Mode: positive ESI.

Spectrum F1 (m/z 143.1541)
143.154;100 "C8H19N2+ (precursor)"
102.092;2
101.107;13 "C5H13N2+ (C3H6 lost)"
84.080;6 "C5H10N+ (C3H9N lost)"
83.000;1
60.080;1 "C3H10N+ (C5H9N lost)"
60.046;1
59.063;12
Annotation: C8H19N2+; most likely C8H18N2 as [M+H]+. No structure assigned. Confidence 0.87. Eluted at 180 s.
Structure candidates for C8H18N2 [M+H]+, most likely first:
  N,N'-di(propan-2-yl)ethene-1,2-diamine, CC(C)NC=CNC(C)C 6%
  N,N'-di(propan-2-yl)ethanimidamide, CC(=NC(C)C)NC(C)C 6%
  none of these 88%

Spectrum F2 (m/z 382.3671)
283.173;2
283.148;3
253.169;3
213.122;6
171.074;3
100.112;100 "C6H14N+"
83.087;8
Annotation: Tentative composition C24H48NO2+. This scan alone may not settle the call. Confidence 0.73. Eluted at 180 s.

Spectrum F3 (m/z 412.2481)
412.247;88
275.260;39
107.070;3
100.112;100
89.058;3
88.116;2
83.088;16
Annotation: Small ions: 100.112 C6H14N+. Candidate ion formulas, none certain: C25H34NO4+ (score 0.71, explains 62%). The first would be C25H33NO4 as [M+H]+. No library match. Eluted at 180 s.

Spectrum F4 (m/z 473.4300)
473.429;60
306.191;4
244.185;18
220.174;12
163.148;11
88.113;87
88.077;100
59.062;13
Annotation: Small ions: 163.148 C12H19+, 88.113 C5H14N+. No formula scored well. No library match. Eluted at 180 s.

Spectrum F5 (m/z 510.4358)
510.435;100 "C27H60NO7+ (precursor)"
493.410;63 "C27H57O7+ (NH3 lost)"
343.320;4
299.288;3
283.175;6 "C12H27O7+"
184.069;3
177.111;4
133.086;6
100.112;2
89.060;5
Annotation: Tentative composition C27H60NO7+. The call may need more than this one scan. Confidence 0.57. Eluted at 181 s.
Structure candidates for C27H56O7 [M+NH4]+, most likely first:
  CCCCCCCCCCCCCCCOCCOCCOCCOCCOCCOCCO 27%
  none of these 73%

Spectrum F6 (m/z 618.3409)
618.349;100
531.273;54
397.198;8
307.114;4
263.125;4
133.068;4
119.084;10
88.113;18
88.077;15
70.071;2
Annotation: Small ions: 88.113 C5H14N+, 88.077 C4H10NO+. No formula scored well. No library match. Eluted at 181 s.

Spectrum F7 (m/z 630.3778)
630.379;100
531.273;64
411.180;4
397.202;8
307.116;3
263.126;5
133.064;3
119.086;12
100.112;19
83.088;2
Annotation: Small ions: 119.086 C9H11+, 100.112 C6H14N+. No formula scored well. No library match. Eluted at 181 s.

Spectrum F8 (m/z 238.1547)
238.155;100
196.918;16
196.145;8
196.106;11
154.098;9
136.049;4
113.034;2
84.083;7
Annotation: Tentative composition C12H20N3O2+. This scan alone may not settle the call. Eluted at 182 s.

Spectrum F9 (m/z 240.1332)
240.134;100 "C11H18N3O3+ (precursor)"
198.088;2 "C8H12N3O3+ (C3H6 lost)"
180.977;4
139.085;4
127.087;37 "C6H11N2O+"
103.042;5 "C7H5N+•"
85.039;7 "C3H5N2O+"
Annotation: Tentative composition C11H18N3O3+. Confidence 0.59. Eluted at 182 s.

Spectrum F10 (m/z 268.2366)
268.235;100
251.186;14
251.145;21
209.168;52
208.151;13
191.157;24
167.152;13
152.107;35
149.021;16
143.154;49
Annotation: Small ions: 143.154 C8H19N2+. No formula scored well. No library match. Eluted at 183 s.

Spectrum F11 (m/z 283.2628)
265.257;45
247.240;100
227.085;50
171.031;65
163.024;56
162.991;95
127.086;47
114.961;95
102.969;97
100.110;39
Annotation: No formula scored well. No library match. Eluted at 183 s.

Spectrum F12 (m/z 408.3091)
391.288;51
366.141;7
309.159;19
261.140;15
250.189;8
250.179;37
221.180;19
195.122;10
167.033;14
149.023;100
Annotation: C24H42NO4+; most likely C24H38O4 as [M+NH4]+. No structure assigned. Eluted at 183 s.

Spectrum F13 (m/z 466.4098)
466.409;74 "C25H56NO6+ (precursor)"
449.382;100 "C25H53O6+ (NH3 lost)"
425.301;3
406.234;11
367.195;6
239.147;8
177.113;3
133.086;9
100.112;3
89.062;7
Annotation: C25H56NO6+; most likely C25H52O6 as [M+NH4]+. No structure assigned. This scan alone may not settle the call. Confidence 0.92. Eluted at 184 s.
Structure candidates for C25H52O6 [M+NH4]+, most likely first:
  CCCCCCCCCCCCCCCOCCOCCOCCOCCOCCO 48%
  none of these 52%

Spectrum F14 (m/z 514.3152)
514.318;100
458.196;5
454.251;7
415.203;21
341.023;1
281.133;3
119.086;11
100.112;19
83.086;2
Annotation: Small ions: 119.086 C9H11+, 100.112 C6H14N+, 83.086 C6H11+. No formula scored well. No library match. Eluted at 184 s.

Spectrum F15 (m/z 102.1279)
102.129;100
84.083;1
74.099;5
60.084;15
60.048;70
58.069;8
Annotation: Tentative composition C6H16N+. Eluted at 185 s.

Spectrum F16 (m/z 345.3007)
345.300;37 "C20H41O4+ (precursor)"
328.082;13
327.290;100 "C20H39O3+ (H2O lost)"
271.261;7
253.253;27 "C17H33O+ (C3H8O3 lost)"
109.102;3
95.088;4
85.103;3
71.087;5
57.073;4
Annotation: C20H41O4+; most likely C20H40O4 as [M+H]+. No structure assigned. This scan alone may not settle the call. Confidence 0.81. Eluted at 185 s.

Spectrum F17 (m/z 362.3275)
362.327;13 "C20H44NO4+ (precursor)"
345.299;57 "C20H41O4+ (NH3 lost)"
327.289;100 "C20H39O3+ (H2O + NH3 lost)"
271.262;5 "C17H35O2+ (C3H9NO2 lost)"
253.252;23 "C17H33O+"
109.102;3
95.086;4
85.102;3
71.088;4
57.073;4
Annotation: Probably MG 17:0, C20H40O4, as [M+NH4]+. Confidence 0.83. Eluted at 186 s.

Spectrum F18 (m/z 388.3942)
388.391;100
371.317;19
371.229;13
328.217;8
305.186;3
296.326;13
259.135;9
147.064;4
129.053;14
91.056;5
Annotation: No formula scored well. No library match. Eluted at 186 s.

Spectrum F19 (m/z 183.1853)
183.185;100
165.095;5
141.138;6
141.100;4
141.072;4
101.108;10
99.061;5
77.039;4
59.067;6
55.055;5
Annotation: C11H23N2+; most likely C11H22N2 as [M+H]+. No structure assigned. Eluted at 187 s.

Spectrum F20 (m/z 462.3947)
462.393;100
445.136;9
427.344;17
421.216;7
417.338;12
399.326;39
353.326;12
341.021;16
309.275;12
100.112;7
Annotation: Tentative composition C29H52NO3+. Eluted at 188 s.

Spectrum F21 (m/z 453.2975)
435.307;16
435.287;54 "C22H44O6P+ (H2O lost)"
411.246;3
368.302;6
327.289;100 "C20H39O3+"
165.027;7
127.011;4
109.103;2
109.013;6
71.088;4
Annotation: C22H46O7P+; most likely C22H45O7P as [M+H]+. No structure assigned. Confidence 0.82. Eluted at 190 s.
Structure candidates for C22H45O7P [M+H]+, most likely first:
  CCCCCCCCCCCCCCCCC(=O)OCC(O)COP(=O)(OC)OC (in silico) 15%
  none of these 85%

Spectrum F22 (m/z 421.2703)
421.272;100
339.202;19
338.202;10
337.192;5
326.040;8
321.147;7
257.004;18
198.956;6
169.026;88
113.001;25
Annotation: Candidate ion formulas, none certain: C21H42O6P+ (score 0.28, explains 43%). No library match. Eluted at 193 s.

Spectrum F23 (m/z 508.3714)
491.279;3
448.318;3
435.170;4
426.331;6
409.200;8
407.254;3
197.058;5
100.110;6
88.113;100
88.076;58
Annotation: Small ions: 88.113 C5H14N+, 88.076 C4H10NO+. No formula scored well. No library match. Eluted at 199 s.

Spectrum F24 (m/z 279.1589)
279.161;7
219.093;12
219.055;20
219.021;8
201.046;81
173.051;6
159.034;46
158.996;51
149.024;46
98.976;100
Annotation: Tentative composition C16H23O4+. Possibly formed in the source. Some main peaks are unassigned, so the spectrum may be mixed. Eluted at 200 s.

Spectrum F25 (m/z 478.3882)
478.386;75 "C29H52NO4+ (precursor)"
460.178;2
450.206;5
391.302;3
88.112;100 "C5H14N+"
88.077;45 "C4H10NO+"
Annotation: Tentative composition C29H52NO4+. Confidence 0.87. Eluted at 201 s.

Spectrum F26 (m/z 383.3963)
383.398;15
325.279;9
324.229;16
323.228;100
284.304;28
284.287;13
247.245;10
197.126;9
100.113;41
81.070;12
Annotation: Small ions: 100.113 C6H14N+, 81.070 C6H9+. No formula scored well. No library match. Eluted at 203 s.

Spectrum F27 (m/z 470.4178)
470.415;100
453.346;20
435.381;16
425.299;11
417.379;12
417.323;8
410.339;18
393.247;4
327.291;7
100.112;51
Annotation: Losses from the precursor: H2O + NH3 to 435.381. Small ions: 100.112 C6H14N+. No formula scored well. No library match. Eluted at 204 s.

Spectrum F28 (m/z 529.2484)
529.256;100 "C32H37N2O3S+ (precursor)"
417.171;5
417.151;23 "C26H25O3S+"
147.027;19 "C9H7S+"
113.097;33 "C7H13O+"
Annotation: Tentative composition C32H37N2O3S+. This scan alone may not settle the call. Confidence 0.57. Eluted at 204 s.
Structure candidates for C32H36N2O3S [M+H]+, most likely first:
  CC1(C)CC(n2c(SCC(=O)c3ccccc3)nc3c(c2=O)C2(CCCCC2)Cc2ccccc2-3)CCO1 36%
  none of these 64%

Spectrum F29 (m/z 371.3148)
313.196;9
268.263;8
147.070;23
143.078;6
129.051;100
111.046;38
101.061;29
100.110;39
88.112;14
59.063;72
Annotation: Ion formula C22H43O4+; adduct and structure open. This scan alone may not settle the call. Some main peaks are unassigned, so the spectrum may be mixed. Eluted at 205 s.

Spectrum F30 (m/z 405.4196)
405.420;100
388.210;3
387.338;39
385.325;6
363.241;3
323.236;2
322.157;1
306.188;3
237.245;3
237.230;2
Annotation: Tentative composition C27H53N2+. This scan alone may not settle the call. Eluted at 205 s.

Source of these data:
Organism: Homo sapiens
Treatment: peak exercise
Method: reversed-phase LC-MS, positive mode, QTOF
Clinical group: scleroderma, low risk of PAH
Material: plasma
Project: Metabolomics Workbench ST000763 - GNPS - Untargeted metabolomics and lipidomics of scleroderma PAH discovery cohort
